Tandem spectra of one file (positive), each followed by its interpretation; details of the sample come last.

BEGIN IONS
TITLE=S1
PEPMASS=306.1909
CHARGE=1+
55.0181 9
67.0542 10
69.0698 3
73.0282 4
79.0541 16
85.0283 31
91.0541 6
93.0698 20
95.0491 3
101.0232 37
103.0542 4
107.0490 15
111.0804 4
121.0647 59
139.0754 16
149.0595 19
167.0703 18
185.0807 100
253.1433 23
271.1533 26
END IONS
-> Neutral losses: H2O + NH3 to 271.1533. Peaks explained: 271.1533 C14H23O5+, 121.0647 C8H9O+, 101.0232 C4H5O3+, 85.0283 C4H5O2+. Ion C14H28NO6+, likely [M+NH4]+ of C14H24O6; structure open. Confidence 0.94. RT = 275 s

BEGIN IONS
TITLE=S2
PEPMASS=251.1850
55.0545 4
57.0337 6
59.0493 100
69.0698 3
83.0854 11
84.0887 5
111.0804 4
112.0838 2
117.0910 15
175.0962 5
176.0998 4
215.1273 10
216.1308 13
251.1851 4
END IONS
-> Assigned ions: 117.0910 C6H13O2+, 111.0804 C7H11O+, 83.0854 C6H11+, 59.0493 C3H7O+, 57.0337 C3H5O+, 55.0545 C4H7+. [M+H]+ of C12H26O5; best candidate, uncertain: Tetrapropylene glycol, CC(O)COC(C)COC(C)COC(C)CO. Confidence 0.59. RT = 275 s.
Ranked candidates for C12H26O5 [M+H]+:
- Tetrapropylene glycol, CC(O)COC(C)COC(C)COC(C)CO 0.59
- 3-[3-[3-(3-hydroxypropoxy)propoxy]propoxy]propan-1-ol, OCCCOCCCOCCCOCCCO 0.07
- CC(O)COCC(C)OC(C)COCC(C)O 0.06
- other 0.28

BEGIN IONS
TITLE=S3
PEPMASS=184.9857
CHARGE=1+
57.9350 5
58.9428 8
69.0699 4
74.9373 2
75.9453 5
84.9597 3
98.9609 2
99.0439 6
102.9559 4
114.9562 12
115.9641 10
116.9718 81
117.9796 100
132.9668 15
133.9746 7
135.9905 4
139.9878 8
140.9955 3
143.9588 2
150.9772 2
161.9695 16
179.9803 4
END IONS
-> Reads as inorganic or metal-containing ion. Confidence 0.80. RT = 269 s

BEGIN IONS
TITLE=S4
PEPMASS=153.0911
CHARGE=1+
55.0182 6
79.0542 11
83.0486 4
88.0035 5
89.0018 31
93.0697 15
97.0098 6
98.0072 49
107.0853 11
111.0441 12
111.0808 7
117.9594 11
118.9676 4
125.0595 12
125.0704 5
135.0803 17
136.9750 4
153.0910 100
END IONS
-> Neutral losses: H2O to 135.0803, C2H4 to 125.0595, C3H6 to 111.0441, C2H4O2 to 93.0697. Main product ions: 135.0803 C9H11O+, 125.0595 C7H9O2+, 111.0441 C6H7O2+, 107.0853 C8H11+, 93.0697 C7H9+, 79.0542 C6H7+. Ion formula C9H13O2+; adduct and structure open. RT = 269 s

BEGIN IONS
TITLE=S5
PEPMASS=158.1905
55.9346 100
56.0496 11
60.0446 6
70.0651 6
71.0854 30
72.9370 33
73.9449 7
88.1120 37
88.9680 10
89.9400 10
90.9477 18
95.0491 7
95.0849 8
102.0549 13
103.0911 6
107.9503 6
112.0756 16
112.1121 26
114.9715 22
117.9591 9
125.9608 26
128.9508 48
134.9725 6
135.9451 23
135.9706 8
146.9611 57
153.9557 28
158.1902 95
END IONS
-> Main product ions: 88.1120 C5H14N+, 71.0854 C5H11+. Ion formula probably C10H24N+. Much of the strong signal is not assigned to this ion. RT = 267 s

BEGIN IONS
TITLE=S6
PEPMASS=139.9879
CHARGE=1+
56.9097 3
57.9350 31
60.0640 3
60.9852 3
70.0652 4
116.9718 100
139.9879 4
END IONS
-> Reads as inorganic or metal-containing ion. This scan alone may not settle the call. Confidence 0.78. RT = 279 s

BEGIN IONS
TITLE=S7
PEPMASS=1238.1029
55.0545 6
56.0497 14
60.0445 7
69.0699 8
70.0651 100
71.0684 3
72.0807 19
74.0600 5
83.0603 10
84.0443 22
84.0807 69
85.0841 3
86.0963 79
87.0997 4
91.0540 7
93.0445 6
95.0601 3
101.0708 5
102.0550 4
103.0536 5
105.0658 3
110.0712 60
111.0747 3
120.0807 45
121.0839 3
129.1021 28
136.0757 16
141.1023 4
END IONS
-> By mass alone: 120.0807 C8H10N+, 110.0712 C5H8N3+, 86.0963 C5H12N+, 84.0807 C5H10N+, 70.0651 C4H8N+. No confident formula. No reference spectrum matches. RT = 281 s

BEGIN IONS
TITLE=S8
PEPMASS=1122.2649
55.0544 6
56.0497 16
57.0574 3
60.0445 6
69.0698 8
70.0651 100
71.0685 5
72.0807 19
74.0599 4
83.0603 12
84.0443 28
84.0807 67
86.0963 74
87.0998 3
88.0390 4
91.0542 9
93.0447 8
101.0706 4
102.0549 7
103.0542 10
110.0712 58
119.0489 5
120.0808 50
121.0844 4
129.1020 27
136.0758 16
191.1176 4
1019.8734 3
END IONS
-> By mass alone: 120.0808 C8H10N+, 110.0712 C5H8N3+, 86.0963 C5H12N+, 84.0807 C5H10N+, 70.0651 C4H8N+. No confident formula. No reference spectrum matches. RT = 280 s

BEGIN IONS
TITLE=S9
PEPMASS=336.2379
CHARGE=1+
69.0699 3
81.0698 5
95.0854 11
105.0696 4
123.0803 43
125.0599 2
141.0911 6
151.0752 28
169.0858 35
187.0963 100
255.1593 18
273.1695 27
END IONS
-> Fragments: 169.0858 C9H13O3+, 151.0752 C9H11O2+, 123.0803 C8H11O+. Ion C16H34NO6+, likely [M+NH4]+ of C16H30O6; structure open. Confidence 0.86. RT = 273 s

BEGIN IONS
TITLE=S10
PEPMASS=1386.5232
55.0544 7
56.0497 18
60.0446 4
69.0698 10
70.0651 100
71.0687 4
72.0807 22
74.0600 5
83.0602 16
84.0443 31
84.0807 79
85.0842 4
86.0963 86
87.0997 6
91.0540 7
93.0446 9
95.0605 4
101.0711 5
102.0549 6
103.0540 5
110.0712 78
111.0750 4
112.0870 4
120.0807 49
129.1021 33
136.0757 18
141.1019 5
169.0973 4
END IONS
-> By mass alone: 120.0807 C8H10N+, 110.0712 C5H8N3+, 86.0963 C5H12N+, 84.0807 C5H10N+, 70.0651 C4H8N+. No confident formula. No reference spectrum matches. RT = 280 s

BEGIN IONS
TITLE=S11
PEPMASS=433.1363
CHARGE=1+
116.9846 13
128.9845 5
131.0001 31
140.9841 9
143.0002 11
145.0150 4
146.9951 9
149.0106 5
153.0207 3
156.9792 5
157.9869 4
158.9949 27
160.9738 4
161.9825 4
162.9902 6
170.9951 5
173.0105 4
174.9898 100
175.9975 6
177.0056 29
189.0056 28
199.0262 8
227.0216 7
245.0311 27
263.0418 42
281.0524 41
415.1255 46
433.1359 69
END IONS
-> Neutral losses: H2O to 415.1255. Ion formula probably C22H22N2NaO6+. Another ion of the same compound would help confirm this. Confidence 0.72. RT = 273 s

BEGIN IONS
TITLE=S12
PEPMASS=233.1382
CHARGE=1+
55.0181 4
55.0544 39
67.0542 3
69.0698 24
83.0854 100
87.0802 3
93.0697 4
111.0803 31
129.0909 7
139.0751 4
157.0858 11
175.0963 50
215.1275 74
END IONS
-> Neutral losses: H2O to 215.1275. Fragments: 215.1275 C11H19O4+, 175.0963 C8H15O4+, 83.0854 C6H11+. Tentatively 8-(3-hydroxypropoxy)-8-oxooctanoic acid, O=C(O)CCCCCCC(=O)OCCCO or a related isomer (C11H20O5, [M+H]+). Confidence 0.52. RT = 274 s.
Ranked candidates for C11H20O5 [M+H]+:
- 8-(3-hydroxypropoxy)-8-oxooctanoic acid, O=C(O)CCCCCCC(=O)OCCCO 0.38
- CC(O)COC(=O)CCCCCCC(=O)O (in silico) 0.04
- other 0.58

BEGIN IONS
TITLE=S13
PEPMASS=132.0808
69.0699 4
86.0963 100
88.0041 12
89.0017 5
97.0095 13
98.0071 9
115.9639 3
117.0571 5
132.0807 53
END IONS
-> Ion formula probably C9H10N+. May be an in-source fragment. Much of the strong signal is not assigned to this ion. RT = 276 s

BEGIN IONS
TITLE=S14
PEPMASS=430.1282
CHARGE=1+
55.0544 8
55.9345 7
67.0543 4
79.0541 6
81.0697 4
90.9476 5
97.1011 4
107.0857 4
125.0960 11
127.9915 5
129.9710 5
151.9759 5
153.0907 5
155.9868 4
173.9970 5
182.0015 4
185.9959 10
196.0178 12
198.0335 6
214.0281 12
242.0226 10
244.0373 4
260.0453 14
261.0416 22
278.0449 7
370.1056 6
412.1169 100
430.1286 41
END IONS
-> Neutral losses: H2O to 412.1169. By mass alone: 125.0960 C8H13O+, 79.0541 C6H7+, 55.0544 C4H7+. Candidate ion formulas, none certain: C17H24N3O8S+ (92% of fragment height). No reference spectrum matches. RT = 272 s

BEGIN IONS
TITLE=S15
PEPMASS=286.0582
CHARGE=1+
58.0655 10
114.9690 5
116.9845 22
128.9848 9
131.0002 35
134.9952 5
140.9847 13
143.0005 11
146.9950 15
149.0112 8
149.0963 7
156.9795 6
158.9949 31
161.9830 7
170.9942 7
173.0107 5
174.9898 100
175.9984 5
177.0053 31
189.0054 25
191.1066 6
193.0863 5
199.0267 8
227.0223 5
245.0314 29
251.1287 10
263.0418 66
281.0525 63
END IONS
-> Likely nickel adduct ion: NiC11H18NO4+. Confidence 0.62. RT = 273 s

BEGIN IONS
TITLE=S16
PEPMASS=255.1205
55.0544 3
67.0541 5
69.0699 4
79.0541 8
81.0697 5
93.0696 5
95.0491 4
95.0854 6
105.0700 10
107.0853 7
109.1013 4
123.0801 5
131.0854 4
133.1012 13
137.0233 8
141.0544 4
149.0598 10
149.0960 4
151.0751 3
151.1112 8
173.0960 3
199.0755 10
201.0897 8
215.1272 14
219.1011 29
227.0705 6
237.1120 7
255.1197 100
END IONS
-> Neutral losses: 3 H2O to 201.0897. Ion formula C11H20NaO5+; adduct and structure open. Another ion of the same compound would help confirm this. Confidence 0.94. RT = 276 s

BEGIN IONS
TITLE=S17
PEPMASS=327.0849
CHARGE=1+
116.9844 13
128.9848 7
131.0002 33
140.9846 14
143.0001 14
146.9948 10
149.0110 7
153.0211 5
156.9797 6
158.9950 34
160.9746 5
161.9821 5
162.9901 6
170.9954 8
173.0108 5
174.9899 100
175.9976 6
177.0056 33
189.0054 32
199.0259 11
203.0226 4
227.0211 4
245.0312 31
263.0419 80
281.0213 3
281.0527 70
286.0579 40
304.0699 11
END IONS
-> Likely nickel adduct ion: NiC13H21N2O4+. Confidence 0.56. RT = 271 s

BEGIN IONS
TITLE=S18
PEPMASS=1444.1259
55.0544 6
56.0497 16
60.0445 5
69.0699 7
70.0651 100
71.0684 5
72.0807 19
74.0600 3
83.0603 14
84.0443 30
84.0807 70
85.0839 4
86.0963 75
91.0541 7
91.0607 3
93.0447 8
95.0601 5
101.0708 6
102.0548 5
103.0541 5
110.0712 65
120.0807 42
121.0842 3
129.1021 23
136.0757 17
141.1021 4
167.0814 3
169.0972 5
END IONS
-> By mass alone: 120.0807 C8H10N+, 110.0712 C5H8N3+, 86.0963 C5H12N+, 84.0807 C5H10N+, 70.0651 C4H8N+. No confident formula. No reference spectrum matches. RT = 281 s

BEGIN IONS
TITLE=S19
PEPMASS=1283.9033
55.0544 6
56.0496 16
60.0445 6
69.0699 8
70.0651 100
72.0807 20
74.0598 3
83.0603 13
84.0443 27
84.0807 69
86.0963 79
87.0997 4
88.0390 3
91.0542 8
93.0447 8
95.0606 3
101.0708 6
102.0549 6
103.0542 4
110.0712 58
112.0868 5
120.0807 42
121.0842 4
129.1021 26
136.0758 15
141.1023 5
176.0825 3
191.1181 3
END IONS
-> By mass alone: 120.0807 C8H10N+, 110.0712 C5H8N3+, 86.0963 C5H12N+, 84.0807 C5H10N+, 70.0651 C4H8N+. No confident formula. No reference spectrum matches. RT = 282 s

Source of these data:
Sample origin: Mus musculus
Instrument: Q Exactive
Genotype: Baat knockout
Extract: 70% methanol
Material: blood serum
Project: BAAT knockout mouse metabolome
Accession: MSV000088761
